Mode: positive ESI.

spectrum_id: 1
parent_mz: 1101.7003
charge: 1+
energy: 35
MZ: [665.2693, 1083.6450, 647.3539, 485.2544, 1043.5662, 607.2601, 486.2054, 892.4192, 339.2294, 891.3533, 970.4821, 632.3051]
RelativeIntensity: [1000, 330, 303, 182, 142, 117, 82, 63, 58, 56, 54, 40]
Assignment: Tentatively Aureobasidin A, CCC(C)C1NC(=O)C2CCCN2C(=O)C(Cc2ccccc2)N(C)C(=O)C(Cc2ccccc2)NC(=O)C(C(C)C)N(C)C(=O)C(C(C)CC)OC(=O)C(C(C)(C)O)N(C)C(=O)C(CC(C)C)NC(=O)C(C(C)C)N(C)C1=O or a related isomer (C60H92N8O11, [M+H]+). Confidence 0.56. Observed at 12 s.
Ranked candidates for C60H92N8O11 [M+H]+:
  Aureobasidin A, CCC(C)C1NC(=O)C2CCCN2C(=O)C(Cc2ccccc2)N(C)C(=O)C(Cc2ccccc2)NC(=O)C(C(C)C)N(C)C(=O)C(C(C)CC)OC(=O)C(C(C)(C)O)N(C)C(=O)C(CC(C)C)NC(=O)C(C(C)C)N(C)C1=O 0.56
  something else 0.44

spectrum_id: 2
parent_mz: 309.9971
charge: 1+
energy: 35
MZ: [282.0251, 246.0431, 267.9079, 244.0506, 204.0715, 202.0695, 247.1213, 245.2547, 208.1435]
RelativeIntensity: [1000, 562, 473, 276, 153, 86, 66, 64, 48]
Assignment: Likely inorganic or metal-containing ion. This scan alone may not settle the call. Confidence 0.78. Observed at 10 s.

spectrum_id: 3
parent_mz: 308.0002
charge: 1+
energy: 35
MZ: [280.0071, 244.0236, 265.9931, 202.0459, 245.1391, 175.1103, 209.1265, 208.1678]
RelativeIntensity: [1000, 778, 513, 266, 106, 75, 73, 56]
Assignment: Likely inorganic or metal-containing ion. This scan alone may not settle the call. Confidence 0.78. Observed at 8 s.

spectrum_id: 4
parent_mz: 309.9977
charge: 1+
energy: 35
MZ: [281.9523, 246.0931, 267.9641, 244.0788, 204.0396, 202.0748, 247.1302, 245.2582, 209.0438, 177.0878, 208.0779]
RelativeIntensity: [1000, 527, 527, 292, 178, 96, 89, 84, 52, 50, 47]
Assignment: Likely inorganic or metal-containing ion. This scan alone may not settle the call. Confidence 0.78. Observed at 13 s.

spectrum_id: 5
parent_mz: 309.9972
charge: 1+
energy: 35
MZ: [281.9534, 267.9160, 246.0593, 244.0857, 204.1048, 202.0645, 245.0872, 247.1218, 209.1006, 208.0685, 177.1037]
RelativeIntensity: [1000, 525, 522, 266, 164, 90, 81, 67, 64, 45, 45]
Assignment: Likely inorganic or metal-containing ion. This scan alone may not settle the call. Confidence 0.78. Observed at 8 s.

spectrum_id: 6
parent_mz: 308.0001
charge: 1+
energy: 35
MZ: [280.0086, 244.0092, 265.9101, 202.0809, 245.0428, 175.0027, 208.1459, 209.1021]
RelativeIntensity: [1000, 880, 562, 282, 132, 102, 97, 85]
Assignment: Likely inorganic or metal-containing ion. This scan alone may not settle the call. Confidence 0.78. Observed at 10 s.

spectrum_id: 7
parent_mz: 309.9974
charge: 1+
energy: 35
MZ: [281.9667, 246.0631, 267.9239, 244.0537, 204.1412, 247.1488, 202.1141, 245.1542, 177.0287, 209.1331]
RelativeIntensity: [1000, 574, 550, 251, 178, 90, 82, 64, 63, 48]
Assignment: Likely inorganic or metal-containing ion. This scan alone may not settle the call. Confidence 0.78. Observed at 12 s.

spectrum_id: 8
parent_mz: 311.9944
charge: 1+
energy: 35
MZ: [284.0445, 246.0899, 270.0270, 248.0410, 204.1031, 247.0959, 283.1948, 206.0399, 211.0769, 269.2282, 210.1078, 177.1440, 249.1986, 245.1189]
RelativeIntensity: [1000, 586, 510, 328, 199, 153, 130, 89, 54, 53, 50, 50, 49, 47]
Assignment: Likely inorganic or metal-containing ion. This scan alone may not settle the call. Confidence 0.78. Observed at 9 s.

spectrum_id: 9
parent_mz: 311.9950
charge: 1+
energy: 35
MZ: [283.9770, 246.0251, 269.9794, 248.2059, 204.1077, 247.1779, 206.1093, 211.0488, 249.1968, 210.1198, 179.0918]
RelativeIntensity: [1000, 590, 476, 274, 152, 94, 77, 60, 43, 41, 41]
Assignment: Likely inorganic or metal-containing ion. This scan alone may not settle the call. Confidence 0.78. Observed at 13 s.

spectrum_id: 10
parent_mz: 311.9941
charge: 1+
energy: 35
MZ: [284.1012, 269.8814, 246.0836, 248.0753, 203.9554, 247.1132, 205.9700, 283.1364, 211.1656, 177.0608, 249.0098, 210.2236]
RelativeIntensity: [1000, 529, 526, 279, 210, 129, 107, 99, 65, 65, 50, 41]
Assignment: Likely inorganic or metal-containing ion. This scan alone may not settle the call. Confidence 0.78. Observed at 8 s.

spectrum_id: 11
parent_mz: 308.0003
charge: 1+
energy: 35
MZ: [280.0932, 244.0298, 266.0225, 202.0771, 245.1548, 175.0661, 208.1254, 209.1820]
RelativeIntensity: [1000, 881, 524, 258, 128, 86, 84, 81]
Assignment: Likely inorganic or metal-containing ion. This scan alone may not settle the call. Confidence 0.78. Observed at 15 s.

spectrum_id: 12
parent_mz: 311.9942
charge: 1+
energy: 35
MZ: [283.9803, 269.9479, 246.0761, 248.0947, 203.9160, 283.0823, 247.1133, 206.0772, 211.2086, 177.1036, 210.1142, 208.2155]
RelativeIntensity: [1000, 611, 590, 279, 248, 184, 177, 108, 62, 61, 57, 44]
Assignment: Likely inorganic or metal-containing ion. This scan alone may not settle the call. Confidence 0.78. Observed at 10 s.

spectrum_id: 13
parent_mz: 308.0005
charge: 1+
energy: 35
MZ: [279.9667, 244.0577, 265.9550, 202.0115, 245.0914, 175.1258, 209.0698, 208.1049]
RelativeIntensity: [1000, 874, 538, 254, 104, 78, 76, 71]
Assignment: Likely inorganic or metal-containing ion. This scan alone may not settle the call. Confidence 0.78. Observed at 11 s.

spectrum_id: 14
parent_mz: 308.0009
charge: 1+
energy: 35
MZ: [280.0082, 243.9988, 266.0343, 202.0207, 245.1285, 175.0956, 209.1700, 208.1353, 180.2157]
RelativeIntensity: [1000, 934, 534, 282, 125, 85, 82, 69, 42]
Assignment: Likely inorganic or metal-containing ion. This scan alone may not settle the call. Confidence 0.78. Observed at 13 s.

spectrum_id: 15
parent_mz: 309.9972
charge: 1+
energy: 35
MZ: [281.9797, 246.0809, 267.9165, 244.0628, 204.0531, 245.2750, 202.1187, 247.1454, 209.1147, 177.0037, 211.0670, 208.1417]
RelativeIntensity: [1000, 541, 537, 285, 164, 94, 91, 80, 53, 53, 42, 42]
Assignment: Likely inorganic or metal-containing ion. This scan alone may not settle the call. Confidence 0.78. Observed at 7 s.

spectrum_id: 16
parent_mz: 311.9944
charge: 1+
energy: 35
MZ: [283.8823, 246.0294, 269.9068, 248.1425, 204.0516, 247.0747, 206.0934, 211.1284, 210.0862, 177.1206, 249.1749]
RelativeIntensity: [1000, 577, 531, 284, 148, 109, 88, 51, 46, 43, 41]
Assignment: Likely inorganic or metal-containing ion. This scan alone may not settle the call. Confidence 0.78. Observed at 12 s.

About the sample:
Organism listed for the study: Brassica oleracea var. capitata
Mass spectrometer: LTQ-FT (Thermo Fisher Scientific)
Sample metadata: tissue: leaf; cultivar: Kanpachi; organism: Brassica oleracea var. capitata
Project: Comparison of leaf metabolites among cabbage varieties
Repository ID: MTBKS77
